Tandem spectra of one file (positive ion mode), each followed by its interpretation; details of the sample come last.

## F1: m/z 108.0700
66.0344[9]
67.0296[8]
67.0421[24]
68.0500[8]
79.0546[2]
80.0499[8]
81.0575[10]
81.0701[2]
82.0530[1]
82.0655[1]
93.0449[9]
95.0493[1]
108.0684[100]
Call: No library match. No confident formula. By mass alone: 93.0449 C5H5N2+, 80.0499 C5H6N+, 79.0546 C6H7+, 68.0500 C4H6N+, 67.0296 C3H3N2+, 66.0344 C4H4N+. RT = 6.3 min

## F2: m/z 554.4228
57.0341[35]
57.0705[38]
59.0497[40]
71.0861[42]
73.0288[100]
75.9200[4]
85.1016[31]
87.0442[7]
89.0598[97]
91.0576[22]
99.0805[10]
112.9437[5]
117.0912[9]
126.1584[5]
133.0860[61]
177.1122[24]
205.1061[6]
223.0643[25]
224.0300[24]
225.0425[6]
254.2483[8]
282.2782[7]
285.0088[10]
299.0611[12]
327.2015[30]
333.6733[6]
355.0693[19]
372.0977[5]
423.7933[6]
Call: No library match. No confident formula. By mass alone: 89.0598 C4H9O2+, 87.0442 C4H7O2+, 85.1016 C6H13+, 73.0288 C3H5O2+, 71.0861 C5H11+, 59.0497 C3H7O+, 57.0705 C4H9+, 57.0341 C3H5O+. RT = 6.3 min

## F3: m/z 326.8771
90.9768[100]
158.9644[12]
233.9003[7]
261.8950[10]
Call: Likely inorganic or metal-containing ion. RT = 6.3 min

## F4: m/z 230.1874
70.0655[3]
90.9768[5]
100.0761[7] "C5H10NO+"
118.9495[6]
120.9652[7]
121.9729[28]
125.1075[36] "C7H13N2+"
126.0916[86] "C7H12NO+"
143.1182[11] "C7H15N2O+"
147.1170[5]
155.0817[7]
162.9983[8]
165.9627[23]
184.8889[3]
185.1288[100] "C9H17N2O2+"
Call: Ion formula probably C11H24N3O2+. RT = 6.3 min.
Ranked candidates for C11H20N2O2 [M+NH4]+: N-[3-(2-oxopyrrolidin-1-yl)propyl]butanamide, CCCC(=O)NCCCN1CCCC1=O, p=20%; other, p=80%

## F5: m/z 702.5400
54.8964[4]
57.0341[21] "C3H5O+"
57.0705[9] "C4H9+"
59.0497[66] "C3H7O+"
67.0548[9] "C5H7+"
69.0704[21] "C5H9+"
71.0857[4] "C5H11+"
81.0313[6]
81.0703[7] "C6H9+"
83.0857[20] "C6H11+"
87.0443[41] "C4H7O2+"
91.0578[5]
93.0698[6] "C7H9+"
95.0856[21] "C7H11+"
97.0648[5] "C6H9O+"
97.1014[10] "C7H13+"
107.0861[7] "C8H11+"
111.1175[6] "C8H15+"
117.0914[12] "C6H13O2+"
121.1016[12] "C9H13+"
135.1173[7] "C10H15+"
175.1329[6] "C9H19O3+"
184.0734[25] "C5H15NO4P+"
224.0304[6]
226.9522[6]
227.2014[8] "C14H27O2+"
250.2547[11] "C17H32N+"
266.2853[11] "C18H36N+"
311.9476[6]
339.2909[100] "C21H39O3+"
340.2903[9]
355.0685[11]
364.2626[31]
497.6600[5]
507.3487[5]
671.4294[6]
Call: Ion formula probably C39H77NO7P+. RT = 6.3 min

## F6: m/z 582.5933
57.0342[4]
59.0496[3]
87.0443[4]
224.0293[3]
281.2949[33] "C18H37N2+"
282.2787[100] "C18H36NO+"
299.3062[23] "C18H39N2O+"
537.5369[16] "C34H69N2O2+"
Call: [M+NH4]+ of C36H72N2O2; a weak lead is N-[2-(hexadecanoylamino)ethyl]octadecanamide, CCCCCCCCCCCCCCCCCC(=O)NCCNC(=O)CCCCCCCCCCCCCCC or something close to it. RT = 6.3 min.
Ranked candidates for C36H72N2O2 [M+NH4]+: N-[2-(hexadecanoylamino)ethyl]octadecanamide, CCCCCCCCCCCCCCCCCC(=O)NCCNC(=O)CCCCCCCCCCCCCCC, p=64%; other, p=36%

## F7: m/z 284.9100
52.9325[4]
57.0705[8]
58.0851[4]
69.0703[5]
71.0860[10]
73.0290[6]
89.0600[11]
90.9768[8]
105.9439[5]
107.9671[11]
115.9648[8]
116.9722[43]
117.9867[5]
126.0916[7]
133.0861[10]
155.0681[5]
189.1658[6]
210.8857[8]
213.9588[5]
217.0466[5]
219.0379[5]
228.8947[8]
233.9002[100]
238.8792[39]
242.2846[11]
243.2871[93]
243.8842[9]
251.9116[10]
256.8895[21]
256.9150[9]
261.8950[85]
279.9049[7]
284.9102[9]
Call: Likely inorganic or metal-containing ion. RT = 6.3 min

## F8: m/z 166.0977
83.0606[25] "C4H7N2+"
96.0449[8] "C5H6NO+"
102.9561[4]
107.0605[7] "C6H7N2+"
107.0856[5]
109.0650[5] "C7H9O+"
120.0809[43]
122.0715[42] "C6H8N3+"
124.0871[100] "C6H10N3+"
125.0823[89]
125.9722[6]
147.0438[7]
148.0870[9] "C8H10N3+"
149.0820[4]
166.0976[39] "C8H12N3O+ precursor"
Call: Ion C8H12N3O+, likely [M+H]+ of C8H11N3O; structure open. RT = 6.4 min.
Ranked candidates for C8H11N3O [M+H]+: N-(2,5-dimethylpyrimidin-4-yl)acetamide, CC(=O)Nc1nc(C)ncc1C (in silico), p=9%; CC(=O)Nc1cnc(C)nc1C (in silico), p=4%; CC(=O)Nc1nc(C)cnc1C (in silico), p=4%; other, p=83%

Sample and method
Sample origin: Homo sapiens
Acquired on: Q Exactive
Study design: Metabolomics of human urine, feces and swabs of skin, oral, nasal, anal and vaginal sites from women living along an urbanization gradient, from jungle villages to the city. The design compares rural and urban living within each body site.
Sample: material: urine; method: C18 positive ESI, Q Exactive; clinical group: healthy; extract: methanol
Study: Amerindians UrbanizationGradient
Accession: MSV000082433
